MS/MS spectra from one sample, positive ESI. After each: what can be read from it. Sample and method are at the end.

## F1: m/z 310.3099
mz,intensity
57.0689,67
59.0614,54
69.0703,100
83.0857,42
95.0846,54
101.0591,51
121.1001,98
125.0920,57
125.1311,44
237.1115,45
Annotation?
Candidate ion formulas, none certain: C20H40NO+ (score 0.59, explains 52%). Top candidate: [M+H]+ of C20H39NO. Assuming C20H40NO+: peaks explained: 121.1001 C9H13+, 69.0703 C5H9+. Elutes at 6879 s.

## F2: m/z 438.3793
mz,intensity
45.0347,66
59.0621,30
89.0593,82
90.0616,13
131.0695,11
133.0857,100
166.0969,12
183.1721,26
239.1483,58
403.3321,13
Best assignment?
Tentative composition C23H52NO6+. This scan alone may not settle the call. Estimated probability 0.73. Elutes at 7158 s.
Candidates for C23H48O6 [M+NH4]+, with the chance of each: 2-[2-[2-[2-(2-tridecoxyethoxy)ethoxy]ethoxy]ethoxy]ethanol, CCCCCCCCCCCCCOCCOCCOCCOCCOCCO 0.10; other 0.90

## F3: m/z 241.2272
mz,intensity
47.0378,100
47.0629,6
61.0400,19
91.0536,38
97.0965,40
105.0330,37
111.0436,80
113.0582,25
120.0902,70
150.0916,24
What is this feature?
No annotation. Elutes at 7108 s.

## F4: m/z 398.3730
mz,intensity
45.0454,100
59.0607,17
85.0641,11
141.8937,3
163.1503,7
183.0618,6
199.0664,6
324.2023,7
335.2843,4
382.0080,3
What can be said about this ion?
Small ions: 59.0607 C2H7N2+. Candidate ion formulas, none certain: C23H48N3O2+ (score 0.21, explains 45%). Elutes at 6848 s.

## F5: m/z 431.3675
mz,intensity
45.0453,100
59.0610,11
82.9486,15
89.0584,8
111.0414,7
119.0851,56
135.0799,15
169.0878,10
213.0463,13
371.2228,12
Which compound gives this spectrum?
Small ions: 119.0851 C9H11+, 89.0584 C4H9O2+, 59.0610 C2H7N2+. Elutes at 7095 s.

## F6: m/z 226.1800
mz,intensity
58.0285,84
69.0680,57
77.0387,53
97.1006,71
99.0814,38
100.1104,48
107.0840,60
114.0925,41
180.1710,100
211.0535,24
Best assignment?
Ion formula C13H24NO2+; adduct and structure open. This scan alone may not settle the call. Elutes at 6848 s.

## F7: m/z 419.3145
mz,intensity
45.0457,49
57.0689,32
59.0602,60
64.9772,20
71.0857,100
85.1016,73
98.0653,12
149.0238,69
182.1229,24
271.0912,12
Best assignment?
Tentative composition C26H43O4+. This spectrum alone may not be enough to confirm it. Estimated probability 0.63. Elutes at 7141 s.

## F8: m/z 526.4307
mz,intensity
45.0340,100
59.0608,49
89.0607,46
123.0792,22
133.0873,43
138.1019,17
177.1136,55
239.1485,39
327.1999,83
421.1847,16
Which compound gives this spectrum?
Small ions: 89.0607 C4H9O2+, 59.0608 C2H7N2+, 45.0340 C2H5O+. Elutes at 6789 s.

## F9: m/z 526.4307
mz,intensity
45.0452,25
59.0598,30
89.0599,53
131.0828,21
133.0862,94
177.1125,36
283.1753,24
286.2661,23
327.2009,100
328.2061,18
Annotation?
Likely formula C27H56O8 ([M+NH4]+, ion C27H60NO8+). Likely class: Organooxygen compounds. This scan alone may not settle the call. Estimated probability 0.85. Elutes at 7110 s.
Candidates for C27H56O8 [M+NH4]+, with the chance of each: CCCCCCCCCCCCCOCCOCCOCCOCCOCCOCCOCCO 0.15; CCCCCCCCCCCC(C)OCCOCCOCCOCCOCCOCCOCCO (in silico) 0.08; other 0.77

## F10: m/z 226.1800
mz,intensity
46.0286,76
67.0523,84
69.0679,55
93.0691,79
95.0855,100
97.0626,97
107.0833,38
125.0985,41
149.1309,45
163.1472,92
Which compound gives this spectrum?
Fragment formulas: 163.1472 C12H19+, 95.0855 C7H11+, 93.0691 C7H9+. Ion formula C13H24NO2+; adduct and structure open. Much of the strong signal is not assigned to this ion. Elutes at 7151 s.

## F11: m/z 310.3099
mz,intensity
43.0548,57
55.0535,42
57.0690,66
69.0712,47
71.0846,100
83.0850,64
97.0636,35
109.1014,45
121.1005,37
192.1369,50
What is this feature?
Peaks explained: 83.0850 C6H11+, 71.0846 C5H11+, 57.0690 C4H9+, 43.0548 C3H7+. Tentative composition C20H40NO+. Estimated probability 0.84. Elutes at 6908 s.

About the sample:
Sample origin: Homo sapiens
MS platform: 6545 Q-TOF LC/MS
Study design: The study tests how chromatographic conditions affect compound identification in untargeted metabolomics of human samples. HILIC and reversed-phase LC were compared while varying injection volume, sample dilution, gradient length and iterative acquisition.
Dose: 10 uL injection
Title: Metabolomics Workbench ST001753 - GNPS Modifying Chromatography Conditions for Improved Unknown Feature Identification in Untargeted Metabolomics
